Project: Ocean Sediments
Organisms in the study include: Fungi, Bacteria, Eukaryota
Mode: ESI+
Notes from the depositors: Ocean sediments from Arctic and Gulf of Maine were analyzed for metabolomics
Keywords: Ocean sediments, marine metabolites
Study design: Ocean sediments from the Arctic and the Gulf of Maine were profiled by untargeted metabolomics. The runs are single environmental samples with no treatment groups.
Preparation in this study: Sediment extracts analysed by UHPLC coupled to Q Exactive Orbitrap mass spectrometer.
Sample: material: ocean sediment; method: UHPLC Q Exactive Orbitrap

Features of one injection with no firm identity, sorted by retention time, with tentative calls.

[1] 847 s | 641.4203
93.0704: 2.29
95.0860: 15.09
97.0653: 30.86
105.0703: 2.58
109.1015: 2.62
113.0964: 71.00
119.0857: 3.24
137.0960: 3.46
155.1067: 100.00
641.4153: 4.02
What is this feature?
Tentative composition C42H57O5+.
Fragment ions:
m/z 95.0860 C7H11+
m/z 97.0653 C6H9O+
m/z 113.0964 C7H13O+
m/z 155.1067 C9H15O2+
m/z 641.4153 C42H57O5+ precursor
Chance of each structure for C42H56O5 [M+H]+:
Crassostreaxanthin A acetate, CC(=O)CC1CC(C)C(C)(CC(=O)C(C)=CC=CC(C)=CC=CC=C(C)C=CC=C(C)C#CC2=C(C)CC(OC(C)=O)CC2(C)C)O1, p=0.39
none of these, p=0.61

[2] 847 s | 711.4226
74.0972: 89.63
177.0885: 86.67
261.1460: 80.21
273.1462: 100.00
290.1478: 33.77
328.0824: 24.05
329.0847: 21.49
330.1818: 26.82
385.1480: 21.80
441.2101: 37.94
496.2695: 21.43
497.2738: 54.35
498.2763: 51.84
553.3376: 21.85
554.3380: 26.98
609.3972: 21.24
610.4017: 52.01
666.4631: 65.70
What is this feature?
No confident match or formula.

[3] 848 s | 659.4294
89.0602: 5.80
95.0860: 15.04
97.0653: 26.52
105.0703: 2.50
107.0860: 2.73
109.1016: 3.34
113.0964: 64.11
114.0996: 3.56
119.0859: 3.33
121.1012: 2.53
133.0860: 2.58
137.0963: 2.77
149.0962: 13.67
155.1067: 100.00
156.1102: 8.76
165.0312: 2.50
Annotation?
Likely Fucoxanthin, CC(=O)OC1CC(C)(C)C(=C=CC(C)=CC=CC(C)=CC=CC=C(C)C=CC=C(C)C(=O)CC23OC2(C)CC(O)CC3(C)C)C(C)(O)C1 or a close isomer (C42H58O6, [M+H]+).
Fragment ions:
m/z 95.0860 C7H11+
m/z 97.0653 C6H9O+
m/z 113.0964 C7H13O+
m/z 149.0962 C10H13O+
m/z 155.1067 C9H15O2+
Chance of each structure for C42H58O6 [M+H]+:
Fucoxanthin, CC(=O)OC1CC(C)(C)C(=C=CC(C)=CC=CC(C)=CC=CC=C(C)C=CC=C(C)C(=O)CC23OC2(C)CC(O)CC3(C)C)C(C)(O)C1, p=0.43
none of these, p=0.57

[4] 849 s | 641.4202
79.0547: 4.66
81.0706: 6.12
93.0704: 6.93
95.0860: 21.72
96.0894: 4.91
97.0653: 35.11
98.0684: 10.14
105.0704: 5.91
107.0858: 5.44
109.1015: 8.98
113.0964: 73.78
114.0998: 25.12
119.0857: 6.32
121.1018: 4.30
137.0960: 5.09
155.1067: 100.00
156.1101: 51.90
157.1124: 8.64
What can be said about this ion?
Tentatively Crassostreaxanthin A acetate, CC(=O)CC1CC(C)C(C)(CC(=O)C(C)=CC=CC(C)=CC=CC=C(C)C=CC=C(C)C#CC2=C(C)CC(OC(C)=O)CC2(C)C)O1 or a related isomer (C42H56O5, [M+H]+). This scan alone may not settle the call.
Fragment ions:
m/z 79.0547 C6H7+
m/z 81.0706 C6H9+
m/z 93.0704 C7H9+
m/z 95.0860 C7H11+
m/z 97.0653 C6H9O+
m/z 105.0704 C8H9+
m/z 107.0858 C8H11+
m/z 109.1015 C8H13+
m/z 113.0964 C7H13O+
m/z 119.0857 C9H11+
m/z 121.1018 C9H13+
m/z 137.0960 C9H13O+
m/z 155.1067 C9H15O2+
Chance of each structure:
Crassostreaxanthin A acetate, CC(=O)CC1CC(C)C(C)(CC(=O)C(C)=CC=CC(C)=CC=CC=C(C)C=CC=C(C)C#CC2=C(C)CC(OC(C)=O)CC2(C)C)O1 as [M+H]+, p=0.33
Fucoxanthin, CC(=O)OC1CC(C)(C)C(=C=CC(C)=CC=CC(C)=CC=CC=C(C)C=CC=C(C)C(=O)CC23OC2(C)CC(O)CC3(C)C)C(C)(O)C1 as [M+H-H2O]+, p=0.13
none of these, p=0.54

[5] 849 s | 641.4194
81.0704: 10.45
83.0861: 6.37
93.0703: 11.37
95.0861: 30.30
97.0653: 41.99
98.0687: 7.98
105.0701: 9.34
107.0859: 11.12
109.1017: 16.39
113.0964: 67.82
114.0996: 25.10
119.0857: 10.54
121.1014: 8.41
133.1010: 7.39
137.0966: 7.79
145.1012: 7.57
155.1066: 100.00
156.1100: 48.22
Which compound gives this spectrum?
Tentatively Crassostreaxanthin A acetate, CC(=O)CC1CC(C)C(C)(CC(=O)C(C)=CC=CC(C)=CC=CC=C(C)C=CC=C(C)C#CC2=C(C)CC(OC(C)=O)CC2(C)C)O1 or a related isomer (C42H56O5, [M+H]+). This scan alone may not settle the call.
Fragment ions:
m/z 81.0704 C6H9+
m/z 83.0861 C6H11+
m/z 93.0703 C7H9+
m/z 95.0861 C7H11+
m/z 97.0653 C6H9O+
m/z 105.0701 C8H9+
m/z 107.0859 C8H11+
m/z 109.1017 C8H13+
m/z 113.0964 C7H13O+
m/z 119.0857 C9H11+
m/z 121.1014 C9H13+
m/z 133.1010 C10H13+
m/z 137.0966 C9H13O+
m/z 145.1012 C11H13+
m/z 155.1066 C9H15O2+
Chance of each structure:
Crassostreaxanthin A acetate, CC(=O)CC1CC(C)C(C)(CC(=O)C(C)=CC=CC(C)=CC=CC=C(C)C=CC=C(C)C#CC2=C(C)CC(OC(C)=O)CC2(C)C)O1 as [M+H]+, p=0.37
Fucoxanthin, CC(=O)OC1CC(C)(C)C(=C=CC(C)=CC=CC(C)=CC=CC=C(C)C=CC=C(C)C(=O)CC23OC2(C)CC(O)CC3(C)C)C(C)(O)C1 as [M+H-H2O]+, p=0.15
none of these, p=0.48

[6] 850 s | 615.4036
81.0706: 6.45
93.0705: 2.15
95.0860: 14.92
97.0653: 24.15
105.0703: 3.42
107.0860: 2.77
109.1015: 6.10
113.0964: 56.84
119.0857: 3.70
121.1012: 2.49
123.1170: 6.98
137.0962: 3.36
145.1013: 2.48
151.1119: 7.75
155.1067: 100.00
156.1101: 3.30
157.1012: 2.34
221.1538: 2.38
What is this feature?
Tentative composition C40H55O5+.
Fragment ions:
m/z 81.0706 C6H9+
m/z 95.0860 C7H11+
m/z 97.0653 C6H9O+
m/z 109.1015 C8H13+
m/z 113.0964 C7H13O+
m/z 123.1170 C9H15+
m/z 151.1119 C10H15O+
m/z 155.1067 C9H15O2+

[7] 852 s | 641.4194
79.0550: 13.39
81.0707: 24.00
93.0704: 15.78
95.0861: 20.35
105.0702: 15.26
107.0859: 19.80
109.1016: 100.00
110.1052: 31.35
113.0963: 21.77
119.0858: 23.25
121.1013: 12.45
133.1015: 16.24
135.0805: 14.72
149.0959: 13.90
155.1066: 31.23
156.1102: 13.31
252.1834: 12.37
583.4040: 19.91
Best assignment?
Tentatively Crassostreaxanthin A acetate, CC(=O)CC1CC(C)C(C)(CC(=O)C(C)=CC=CC(C)=CC=CC=C(C)C=CC=C(C)C#CC2=C(C)CC(OC(C)=O)CC2(C)C)O1 or a related isomer (C42H56O5, [M+H]+). Class: Prenol lipids.
Fragment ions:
m/z 79.0550 C6H7+
m/z 81.0707 C6H9+
m/z 93.0704 C7H9+
m/z 95.0861 C7H11+
m/z 105.0702 C8H9+
m/z 107.0859 C8H11+
m/z 109.1016 C8H13+
m/z 113.0963 C7H13O+
m/z 119.0858 C9H11+
m/z 121.1013 C9H13+
m/z 133.1015 C10H13+
m/z 135.0805 C9H11O+
m/z 149.0959 C10H13O+
m/z 155.1066 C9H15O2+
Chance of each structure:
Crassostreaxanthin A acetate, CC(=O)CC1CC(C)C(C)(CC(=O)C(C)=CC=CC(C)=CC=CC=C(C)C=CC=C(C)C#CC2=C(C)CC(OC(C)=O)CC2(C)C)O1 as [M+H]+, p=0.38
Fucoxanthin, CC(=O)OC1CC(C)(C)C(=C=CC(C)=CC=CC(C)=CC=CC=C(C)C=CC=C(C)C(=O)CC23OC2(C)CC(O)CC3(C)C)C(C)(O)C1 as [M+H-H2O]+, p=0.16
none of these, p=0.46

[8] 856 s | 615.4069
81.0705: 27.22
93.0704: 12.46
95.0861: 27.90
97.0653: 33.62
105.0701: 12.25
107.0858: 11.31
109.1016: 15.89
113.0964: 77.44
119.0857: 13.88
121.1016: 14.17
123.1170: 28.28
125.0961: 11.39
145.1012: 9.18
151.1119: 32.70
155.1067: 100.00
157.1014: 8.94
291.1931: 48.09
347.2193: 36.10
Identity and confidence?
Likely formula C40H54O5 ([M+H]+, ion C40H55O5+).
Fragment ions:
m/z 81.0705 C6H9+
m/z 93.0704 C7H9+
m/z 95.0861 C7H11+
m/z 97.0653 C6H9O+
m/z 105.0701 C8H9+
m/z 107.0858 C8H11+
m/z 109.1016 C8H13+
m/z 113.0964 C7H13O+
m/z 119.0857 C9H11+
m/z 121.1016 C9H13+
m/z 123.1170 C9H15+
m/z 125.0961 C8H13O+
m/z 145.1012 C11H13+
m/z 151.1119 C10H15O+
m/z 155.1067 C9H15O2+
m/z 157.1014 C12H13+

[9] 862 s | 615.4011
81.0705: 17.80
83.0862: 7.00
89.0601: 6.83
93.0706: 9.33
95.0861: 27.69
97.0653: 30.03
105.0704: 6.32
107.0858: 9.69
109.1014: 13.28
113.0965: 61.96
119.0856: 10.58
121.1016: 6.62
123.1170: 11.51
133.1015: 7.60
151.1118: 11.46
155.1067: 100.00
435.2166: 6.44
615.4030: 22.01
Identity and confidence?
Candidate ion formulas, none certain: C33H60O8P+ (97% of fragment height); C35H55N2O7+ (93% of fragment height). Fragments with one fitting formula: 155.1067 C9H15O2+, 151.1118 C10H15O+, 133.1015 C10H13+, 123.1170 C9H15+, 121.1016 C9H13+, 119.0856 C9H11+, 113.0965 C7H13O+, 109.1014 C8H13+, 107.0858 C8H11+, 105.0704 C8H9+, 97.0653 C6H9O+, 95.0861 C7H11+, 93.0706 C7H9+, 89.0601 C4H9O2+, 83.0862 C6H11+, 81.0705 C6H9+.

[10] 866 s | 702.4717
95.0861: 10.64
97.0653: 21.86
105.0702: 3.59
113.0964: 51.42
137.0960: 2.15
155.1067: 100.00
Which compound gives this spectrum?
Candidate ion formulas, none certain: C44H64NO6+ (95% of fragment height); C36H68N3O8S+ (95% of fragment height). Fragments with one fitting formula: 155.1067 C9H15O2+, 113.0964 C7H13O+, 97.0653 C6H9O+, 95.0861 C7H11+.

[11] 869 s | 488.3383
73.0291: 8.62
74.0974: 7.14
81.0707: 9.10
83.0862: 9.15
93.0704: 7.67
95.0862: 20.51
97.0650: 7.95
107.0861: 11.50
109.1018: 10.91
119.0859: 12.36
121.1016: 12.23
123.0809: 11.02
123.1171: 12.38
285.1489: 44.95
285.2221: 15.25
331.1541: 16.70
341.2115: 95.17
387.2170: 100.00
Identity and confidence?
Candidate ion formulas, none certain: C29H46NO5+ (83% of fragment height). Fragments with one fitting formula: 123.1171 C9H15+, 123.0809 C8H11O+, 121.1016 C9H13+, 119.0859 C9H11+, 109.1018 C8H13+, 107.0861 C8H11+, 97.0650 C6H9O+, 95.0862 C7H11+, 93.0704 C7H9+.

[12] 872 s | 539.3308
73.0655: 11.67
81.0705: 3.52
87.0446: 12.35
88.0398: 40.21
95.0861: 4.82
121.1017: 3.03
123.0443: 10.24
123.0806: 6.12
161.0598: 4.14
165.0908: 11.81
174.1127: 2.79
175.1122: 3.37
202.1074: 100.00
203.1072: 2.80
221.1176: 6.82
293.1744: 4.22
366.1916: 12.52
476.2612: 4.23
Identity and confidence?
Fragments with one fitting formula: 123.0806 C8H11O+, 123.0443 C7H7O2+, 88.0398 C3H6NO2+, 87.0446 C4H7O2+.

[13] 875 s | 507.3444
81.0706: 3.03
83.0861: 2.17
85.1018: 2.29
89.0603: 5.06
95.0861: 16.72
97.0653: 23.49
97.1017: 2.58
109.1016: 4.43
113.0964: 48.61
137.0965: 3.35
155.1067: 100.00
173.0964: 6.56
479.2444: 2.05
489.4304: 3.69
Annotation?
Candidate ion formulas, none certain: C26H52O7P+ (88% of fragment height); C31H48NaO4+ (88% of fragment height). Fragments with one fitting formula: 155.1067 C9H15O2+, 113.0964 C7H13O+, 97.0653 C6H9O+, 95.0861 C7H11+, 89.0603 C4H9O2+.

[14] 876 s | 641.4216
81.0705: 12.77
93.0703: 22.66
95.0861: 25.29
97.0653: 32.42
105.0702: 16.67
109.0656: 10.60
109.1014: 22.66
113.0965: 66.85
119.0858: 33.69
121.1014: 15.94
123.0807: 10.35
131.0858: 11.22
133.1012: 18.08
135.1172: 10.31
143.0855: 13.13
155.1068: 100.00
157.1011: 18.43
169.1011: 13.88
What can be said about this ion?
Likely formula C42H56O5 ([M+H]+, ion C42H57O5+). This scan alone may not settle the call.
Fragment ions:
m/z 81.0705 C6H9+
m/z 93.0703 C7H9+
m/z 95.0861 C7H11+
m/z 97.0653 C6H9O+
m/z 105.0702 C8H9+
m/z 109.0656 C7H9O+
m/z 109.1014 C8H13+
m/z 113.0965 C7H13O+
m/z 119.0858 C9H11+
m/z 121.1014 C9H13+
m/z 123.0807 C8H11O+
m/z 131.0858 C10H11+
m/z 133.1012 C10H13+
m/z 135.1172 C10H15+
m/z 143.0855 C11H11+
m/z 155.1068 C9H15O2+
m/z 157.1011 C12H13+
m/z 169.1011 C13H13+
Chance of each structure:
Crassostreaxanthin A acetate, CC(=O)CC1CC(C)C(C)(CC(=O)C(C)=CC=CC(C)=CC=CC=C(C)C=CC=C(C)C#CC2=C(C)CC(OC(C)=O)CC2(C)C)O1 as [M+H]+, p=0.34
Fucoxanthin, CC(=O)OC1CC(C)(C)C(=C=CC(C)=CC=CC(C)=CC=CC=C(C)C=CC=C(C)C(=O)CC23OC2(C)CC(O)CC3(C)C)C(C)(O)C1 as [M+H-H2O]+, p=0.03
none of these, p=0.63

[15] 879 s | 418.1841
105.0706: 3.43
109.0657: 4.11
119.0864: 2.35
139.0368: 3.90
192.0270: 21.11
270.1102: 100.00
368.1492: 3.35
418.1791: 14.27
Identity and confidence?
Likely formula C20H29NO7 ([M+Na]+, ion C20H29NNaO7+).
Fragment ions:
m/z 109.0657 C7H9O+
m/z 192.0270 C7H7NNaO4+
m/z 270.1102 C14H17NNaO3+

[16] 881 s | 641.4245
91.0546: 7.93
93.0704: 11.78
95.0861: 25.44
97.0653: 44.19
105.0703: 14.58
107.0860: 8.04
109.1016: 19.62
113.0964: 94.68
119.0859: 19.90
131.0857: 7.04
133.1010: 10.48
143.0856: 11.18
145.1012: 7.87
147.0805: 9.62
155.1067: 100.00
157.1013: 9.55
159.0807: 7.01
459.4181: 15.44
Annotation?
Candidate ion formulas, none certain: C35H61O10+ (95% of fragment height). Fragments with one fitting formula: 157.1013 C12H13+, 155.1067 C9H15O2+, 145.1012 C11H13+, 143.0856 C11H11+, 133.1010 C10H13+, 131.0857 C10H11+, 119.0859 C9H11+, 113.0964 C7H13O+, 109.1016 C8H13+, 107.0860 C8H11+, 105.0703 C8H9+, 97.0653 C6H9O+, 95.0861 C7H11+, 93.0704 C7H9+, 91.0546 C7H7+.

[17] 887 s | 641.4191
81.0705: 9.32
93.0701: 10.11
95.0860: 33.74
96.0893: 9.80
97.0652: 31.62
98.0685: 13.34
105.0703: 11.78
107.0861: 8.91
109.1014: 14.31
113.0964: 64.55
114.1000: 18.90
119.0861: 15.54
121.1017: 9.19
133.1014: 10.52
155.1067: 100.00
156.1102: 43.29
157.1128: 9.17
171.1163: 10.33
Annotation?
Fragments with one fitting formula: 155.1067 C9H15O2+, 133.1014 C10H13+, 121.1017 C9H13+, 119.0861 C9H11+, 113.0964 C7H13O+, 109.1014 C8H13+, 107.0861 C8H11+, 105.0703 C8H9+, 97.0652 C6H9O+, 95.0860 C7H11+, 93.0701 C7H9+, 81.0705 C6H9+.

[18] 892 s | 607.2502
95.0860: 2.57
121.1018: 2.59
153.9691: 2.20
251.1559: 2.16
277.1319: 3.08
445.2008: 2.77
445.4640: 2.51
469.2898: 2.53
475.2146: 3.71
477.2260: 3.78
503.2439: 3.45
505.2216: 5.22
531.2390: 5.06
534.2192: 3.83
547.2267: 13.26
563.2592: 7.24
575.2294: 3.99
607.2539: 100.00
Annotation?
Fragments with one fitting formula: 121.1018 C9H13+, 95.0860 C7H11+.

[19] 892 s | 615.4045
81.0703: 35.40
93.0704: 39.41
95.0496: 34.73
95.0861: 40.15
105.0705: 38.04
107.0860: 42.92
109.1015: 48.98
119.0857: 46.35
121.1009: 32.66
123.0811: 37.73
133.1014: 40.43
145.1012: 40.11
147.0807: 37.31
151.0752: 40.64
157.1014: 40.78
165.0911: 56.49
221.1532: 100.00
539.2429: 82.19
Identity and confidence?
Fragments with one fitting formula: 157.1014 C12H13+, 145.1012 C11H13+, 133.1014 C10H13+, 123.0811 C8H11O+, 119.0857 C9H11+, 109.1015 C8H13+, 107.0860 C8H11+, 105.0705 C8H9+, 95.0861 C7H11+, 95.0496 C6H7O+, 93.0704 C7H9+, 81.0703 C6H9+.

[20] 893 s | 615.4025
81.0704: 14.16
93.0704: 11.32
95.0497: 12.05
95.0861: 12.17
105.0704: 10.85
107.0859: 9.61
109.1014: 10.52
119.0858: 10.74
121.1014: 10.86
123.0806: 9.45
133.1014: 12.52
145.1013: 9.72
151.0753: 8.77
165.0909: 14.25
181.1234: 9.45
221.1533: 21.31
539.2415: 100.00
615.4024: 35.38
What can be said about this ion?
Fragments with one fitting formula: 145.1013 C11H13+, 133.1014 C10H13+, 123.0806 C8H11O+, 121.1014 C9H13+, 119.0858 C9H11+, 109.1014 C8H13+, 107.0859 C8H11+, 105.0704 C8H9+, 95.0861 C7H11+, 95.0497 C6H7O+, 93.0704 C7H9+, 81.0704 C6H9+.

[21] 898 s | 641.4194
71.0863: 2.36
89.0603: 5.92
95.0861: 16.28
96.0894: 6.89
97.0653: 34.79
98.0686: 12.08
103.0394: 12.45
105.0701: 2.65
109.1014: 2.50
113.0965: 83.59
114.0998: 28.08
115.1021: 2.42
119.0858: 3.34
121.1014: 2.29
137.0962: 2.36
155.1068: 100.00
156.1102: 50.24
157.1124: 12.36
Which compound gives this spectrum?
Tentative composition C42H57O5+. This scan alone may not settle the call.
Fragment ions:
m/z 95.0861 C7H11+
m/z 97.0653 C6H9O+
m/z 103.0394 C4H7O3+
m/z 113.0965 C7H13O+
m/z 155.1068 C9H15O2+

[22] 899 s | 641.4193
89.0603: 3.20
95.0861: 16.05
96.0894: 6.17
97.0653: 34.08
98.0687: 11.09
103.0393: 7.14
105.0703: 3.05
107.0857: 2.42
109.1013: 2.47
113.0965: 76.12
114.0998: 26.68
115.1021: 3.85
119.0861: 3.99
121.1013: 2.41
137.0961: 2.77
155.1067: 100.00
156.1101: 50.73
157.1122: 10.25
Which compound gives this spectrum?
Tentatively Crassostreaxanthin A acetate, CC(=O)CC1CC(C)C(C)(CC(=O)C(C)=CC=CC(C)=CC=CC=C(C)C=CC=C(C)C#CC2=C(C)CC(OC(C)=O)CC2(C)C)O1 or a related isomer (C42H56O5, [M+H]+). This scan alone may not settle the call.
Fragment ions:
m/z 95.0861 C7H11+
m/z 97.0653 C6H9O+
m/z 103.0393 C4H7O3+
m/z 113.0965 C7H13O+
m/z 155.1067 C9H15O2+
Chance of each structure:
Crassostreaxanthin A acetate, CC(=O)CC1CC(C)C(C)(CC(=O)C(C)=CC=CC(C)=CC=CC=C(C)C=CC=C(C)C#CC2=C(C)CC(OC(C)=O)CC2(C)C)O1 as [M+H]+, p=0.33
Fucoxanthin, CC(=O)OC1CC(C)(C)C(=C=CC(C)=CC=CC(C)=CC=CC=C(C)C=CC=C(C)C(=O)CC23OC2(C)CC(O)CC3(C)C)C(C)(O)C1 as [M+H-H2O]+, p=0.13
none of these, p=0.54

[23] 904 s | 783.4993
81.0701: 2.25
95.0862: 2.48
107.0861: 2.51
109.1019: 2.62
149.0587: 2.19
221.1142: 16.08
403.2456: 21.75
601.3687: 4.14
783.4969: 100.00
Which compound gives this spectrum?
Fragments with one fitting formula: 109.1019 C8H13+, 107.0861 C8H11+, 95.0862 C7H11+, 81.0701 C6H9+.

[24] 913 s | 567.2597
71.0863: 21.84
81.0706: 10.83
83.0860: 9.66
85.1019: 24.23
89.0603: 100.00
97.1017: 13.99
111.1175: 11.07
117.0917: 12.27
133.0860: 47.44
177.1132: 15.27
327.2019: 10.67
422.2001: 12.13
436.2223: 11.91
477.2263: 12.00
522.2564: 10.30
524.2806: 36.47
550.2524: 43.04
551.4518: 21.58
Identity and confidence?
Fragments with one fitting formula: 133.0860 C6H13O3+, 117.0917 C6H13O2+, 111.1175 C8H15+, 97.1017 C7H13+, 89.0603 C4H9O2+, 83.0860 C6H11+, 81.0706 C6H9+. Commonly read as 133.0860 (polyethylene glycol unit), 89.0603 (polyethylene glycol unit), though other structures fit.

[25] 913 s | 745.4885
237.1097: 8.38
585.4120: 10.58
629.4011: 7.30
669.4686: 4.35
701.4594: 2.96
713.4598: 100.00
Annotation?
Likely formula C41H70O10 ([M+Na]+, ion C41H70NaO10+).
Fragment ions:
m/z 237.1097 C11H18NaO4+
m/z 585.4120 C34H58NaO6+
m/z 713.4598 C40H66NaO9+
Chance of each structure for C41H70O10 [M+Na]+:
COC1CC(CC2CCC(C)C(C(C)C(=O)O)O2)OC2(OC(C)(C3CCC(C)(C4OC(C5OC(C)(OC)C(C)CC5C)CC4C)O3)CC2C)C1C (in silico), p=0.09
Nigericin, (28S)-, COC1CC(CC2CCC(C)C(C(C)C(C)=O)O2)OC2(OC(C)(C3CCC(C)(C4OC(C5OC(O)(CO)C(C)CC5C)CC4C)O3)CC2C)C1C, p=0.07
Grisorixin methyl ester, COC(=O)C(C)C1OC(CC2CC(OC)C(C)C3(O2)OC(C)(C2CCC(C)(C4OC(C5OC(C)(O)C(C)CC5C)CC4C)O2)CC3C)CCC1C, p=0.05
COC1CC(CC(O)CCC(C)C=C(C)C(=O)O)OC2(OC(C)(C3CCC(C)(C4OC(C5OC(C)(OC)C(C)CC5C)CC4C)O3)CC2C)C1C (in silico), p=0.03
none of these, p=0.76
